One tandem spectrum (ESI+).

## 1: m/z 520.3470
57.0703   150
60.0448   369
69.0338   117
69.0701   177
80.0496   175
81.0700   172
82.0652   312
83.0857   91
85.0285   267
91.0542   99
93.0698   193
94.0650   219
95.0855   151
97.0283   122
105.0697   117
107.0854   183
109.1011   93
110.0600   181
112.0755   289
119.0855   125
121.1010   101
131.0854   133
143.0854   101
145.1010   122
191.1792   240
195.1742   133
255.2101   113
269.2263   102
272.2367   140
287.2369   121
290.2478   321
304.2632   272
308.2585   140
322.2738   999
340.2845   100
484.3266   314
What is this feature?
Ion formula probably C26H50NO9+. This scan alone may not settle the call. Retention time: 258 s.
Assigned peaks: 484.3266 = C26H46NO7+ (loss of 2 H2O) | 340.2845 = C20H38NO3+ | 322.2738 = C20H36NO2+ | 308.2585 = C19H34NO2+ | 272.2367 = C19H30N+ | 269.2263 = C20H29+ | 255.2101 = C19H27+ | 195.1742 = C13H23O+ | 191.1792 = C14H23+ | 145.1010 = C11H13+ | 143.0854 = C11H11+ | 131.0854 = C10H11+ | 121.1010 = C9H13+ | 119.0855 = C9H11+ | 112.0755 = C6H10NO+ | 110.0600 = C6H8NO+ | 109.1011 = C8H13+ | 107.0854 = C8H11+ | 105.0697 = C8H9+ | 97.0283 = C5H5O2+ | 95.0855 = C7H11+ | 94.0650 = C6H8N+ | 93.0698 = C7H9+ | 91.0542 = C7H7+ | 85.0285 = C4H5O2+ | 83.0857 = C6H11+ | 82.0652 = C5H8N+ | 81.0700 = C6H9+ | 80.0496 = C5H6N+ | 69.0701 = C5H9+ | 69.0338 = C4H5O+ | 60.0448 = C2H6NO+ | 57.0703 = C4H9+

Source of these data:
Source given for the study: environmental samples
MS platform: Q Exactive
Sample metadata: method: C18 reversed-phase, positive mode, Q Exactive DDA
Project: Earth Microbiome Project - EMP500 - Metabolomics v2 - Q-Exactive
